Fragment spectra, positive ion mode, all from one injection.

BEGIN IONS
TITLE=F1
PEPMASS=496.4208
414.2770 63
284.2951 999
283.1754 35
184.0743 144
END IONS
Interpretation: Best ion formula, uncertain: C26H58NO7+. The call may need more than this one scan. Much of the strong signal is not assigned to this ion. Eluted at 3.4 min.

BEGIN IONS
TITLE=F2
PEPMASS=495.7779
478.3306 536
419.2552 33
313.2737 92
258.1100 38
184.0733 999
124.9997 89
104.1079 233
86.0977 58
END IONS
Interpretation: Low-mass fragments fit 104.1079 C5H14NO+, 86.0977 C5H12N+. Commonly read as 104.1079 (choline), though other structures fit. Eluted at 1.6 min.

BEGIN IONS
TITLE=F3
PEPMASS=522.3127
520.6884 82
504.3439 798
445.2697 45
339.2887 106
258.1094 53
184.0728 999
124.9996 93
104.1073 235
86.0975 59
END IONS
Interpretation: Low-mass fragments fit 104.1073 C5H14NO+, 86.0975 C5H12N+. Commonly read as 104.1073 (choline), though other structures fit. Eluted at 1.8 min.

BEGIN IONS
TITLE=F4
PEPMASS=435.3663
367.2449 53
239.1498 999 C10H23O6+
215.1024 40
184.0707 112
133.0847 211
131.0879 31
END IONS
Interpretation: Best ion formula, uncertain: C24H51O6+. A better scan would help confirm this. Eluted at 2.6 min.
Structure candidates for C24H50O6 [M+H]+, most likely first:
  CCCCCCCCCCCCCCOCCOCCOCCOCCOCCO 32%
  something else 68%

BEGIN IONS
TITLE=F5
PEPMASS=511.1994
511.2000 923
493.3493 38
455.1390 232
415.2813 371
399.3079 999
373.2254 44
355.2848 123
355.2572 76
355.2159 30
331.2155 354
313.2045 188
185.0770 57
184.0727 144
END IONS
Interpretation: Best ion formula, uncertain: C23H38NaO7P2+. Another ion of the same compound would help confirm this. Eluted at 2.3 min.

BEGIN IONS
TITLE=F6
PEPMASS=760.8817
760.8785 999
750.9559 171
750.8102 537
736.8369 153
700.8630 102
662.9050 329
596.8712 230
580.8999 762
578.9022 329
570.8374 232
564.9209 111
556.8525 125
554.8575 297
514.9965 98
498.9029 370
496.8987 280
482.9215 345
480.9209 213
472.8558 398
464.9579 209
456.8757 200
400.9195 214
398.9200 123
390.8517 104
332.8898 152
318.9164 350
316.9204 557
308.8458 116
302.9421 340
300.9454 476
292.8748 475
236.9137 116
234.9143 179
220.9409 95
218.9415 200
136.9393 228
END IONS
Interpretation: Mass differences fit C2H4O2 to 700.8630, H3PO4 to 662.9050. Eluted at 0.4 min.

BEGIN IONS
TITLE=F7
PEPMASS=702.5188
702.5119 999 C39H68N5O6+ precursor
700.2934 10
576.5010 61
576.4313 47 C37H56N2O3+•
576.4031 18
576.3517 40
576.3259 113
559.4772 25
548.4735 25 C28H62N5O5+
548.2885 18
531.4514 17
531.2708 322
503.2830 29 C26H39N4O6+
496.3510 22
411.1782 30
397.1932 32
307.1185 15
279.2316 20 C18H31O2+
219.1739 12
177.0907 324 C11H13O2+
133.0821 26
133.0646 51 C9H9O+
END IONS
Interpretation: [M+H]+ of C39H67N5O6; probably Soblidotin, CCC(C)C(C(CC(=O)N1CCCC1C(OC)C(C)C(=O)NCCc1ccccc1)OC)N(C)C(=O)C(NC(=O)C(C(C)C)N(C)C)C(C)C or a near isomer. A better scan would help confirm this. Eluted at 3.6 min.
Structure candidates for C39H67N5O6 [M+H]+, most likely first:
  Soblidotin, CCC(C)C(C(CC(=O)N1CCCC1C(OC)C(C)C(=O)NCCc1ccccc1)OC)N(C)C(=O)C(NC(=O)C(C(C)C)N(C)C)C(C)C 11%
  something else 89%

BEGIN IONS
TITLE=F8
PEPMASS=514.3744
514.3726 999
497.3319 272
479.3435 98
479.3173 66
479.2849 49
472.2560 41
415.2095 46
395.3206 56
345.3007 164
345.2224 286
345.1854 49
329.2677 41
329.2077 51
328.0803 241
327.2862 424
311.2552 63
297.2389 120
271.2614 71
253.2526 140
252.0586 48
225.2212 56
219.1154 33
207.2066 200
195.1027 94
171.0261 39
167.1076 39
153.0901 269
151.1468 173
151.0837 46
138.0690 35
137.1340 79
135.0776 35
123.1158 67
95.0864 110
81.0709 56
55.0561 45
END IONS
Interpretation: Low-mass fragments fit 95.0864 C7H11+, 81.0709 C6H9+. Eluted at 3.2 min.

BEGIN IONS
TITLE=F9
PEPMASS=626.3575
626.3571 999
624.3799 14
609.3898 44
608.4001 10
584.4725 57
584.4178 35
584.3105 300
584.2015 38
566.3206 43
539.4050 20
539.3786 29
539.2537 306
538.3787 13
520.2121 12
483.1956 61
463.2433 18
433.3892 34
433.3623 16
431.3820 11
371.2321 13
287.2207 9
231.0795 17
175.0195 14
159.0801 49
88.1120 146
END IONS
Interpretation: Mass differences fit C3H6 to 584.3105. Low-mass fragments fit 88.1120 C5H14N+. Eluted at 3.0 min.

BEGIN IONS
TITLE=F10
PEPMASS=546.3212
528.3360 130
512.3350 203
397.2017 135
186.0776 233
185.0764 409
184.0731 999 C5H15NO4P+
125.0005 49 C2H6O4P+
104.1068 31
END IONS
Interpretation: Best ion formula, uncertain: C27H49NO8P+. Eluted at 1.2 min.

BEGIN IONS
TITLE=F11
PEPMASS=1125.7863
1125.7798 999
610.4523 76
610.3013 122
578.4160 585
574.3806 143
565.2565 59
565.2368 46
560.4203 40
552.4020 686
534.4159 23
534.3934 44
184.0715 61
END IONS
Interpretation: Best ion formula, uncertain: C56H116N2NaO14P2+. Another ion of the same compound would help confirm this. Much of the strong signal is not assigned to this ion. Eluted at 3.4 min.

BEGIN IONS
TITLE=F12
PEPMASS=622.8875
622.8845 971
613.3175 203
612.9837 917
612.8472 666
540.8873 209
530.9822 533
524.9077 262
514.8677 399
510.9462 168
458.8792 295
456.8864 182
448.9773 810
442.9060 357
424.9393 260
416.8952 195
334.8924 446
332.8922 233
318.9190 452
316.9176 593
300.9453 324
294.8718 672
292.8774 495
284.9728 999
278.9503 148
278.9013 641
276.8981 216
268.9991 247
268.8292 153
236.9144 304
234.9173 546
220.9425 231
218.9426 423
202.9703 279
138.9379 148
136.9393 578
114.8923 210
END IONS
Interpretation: Reads as inorganic or metal-containing ion. Eluted at 0.4 min.

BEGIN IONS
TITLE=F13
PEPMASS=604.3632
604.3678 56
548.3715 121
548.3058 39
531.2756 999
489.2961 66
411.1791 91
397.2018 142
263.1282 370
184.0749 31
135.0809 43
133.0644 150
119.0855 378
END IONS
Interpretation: Low-mass fragments fit 119.0855 C9H11+. Formula candidates: C30H55NO9P+ (score 0.32, explains 94%). Eluted at 2.2 min.

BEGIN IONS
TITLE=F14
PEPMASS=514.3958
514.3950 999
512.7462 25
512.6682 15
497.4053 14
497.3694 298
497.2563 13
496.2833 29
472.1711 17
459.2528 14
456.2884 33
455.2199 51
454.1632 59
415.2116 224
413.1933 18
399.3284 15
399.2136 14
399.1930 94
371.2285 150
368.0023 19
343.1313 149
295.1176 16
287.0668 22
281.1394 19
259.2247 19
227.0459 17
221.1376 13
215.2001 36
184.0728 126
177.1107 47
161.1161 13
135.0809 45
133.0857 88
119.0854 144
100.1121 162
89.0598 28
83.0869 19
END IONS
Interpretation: Mass differences fit NH3 to 497.3694. Low-mass fragments fit 119.0854 C9H11+, 100.1121 C6H14N+, 89.0598 C4H9O2+. Eluted at 0.9 min.

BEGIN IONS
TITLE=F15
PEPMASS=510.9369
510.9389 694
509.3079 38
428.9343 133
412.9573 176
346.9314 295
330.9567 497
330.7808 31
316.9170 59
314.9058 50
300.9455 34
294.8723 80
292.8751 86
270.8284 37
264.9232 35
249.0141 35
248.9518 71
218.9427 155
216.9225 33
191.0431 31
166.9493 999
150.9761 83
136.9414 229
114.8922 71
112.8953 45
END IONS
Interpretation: Reads as inorganic or metal-containing ion. Eluted at 0.4 min.

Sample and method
Source: Mus musculus
Material: plasma
Time: 10 months
Treatment: maternal control diet plus BPA
Study: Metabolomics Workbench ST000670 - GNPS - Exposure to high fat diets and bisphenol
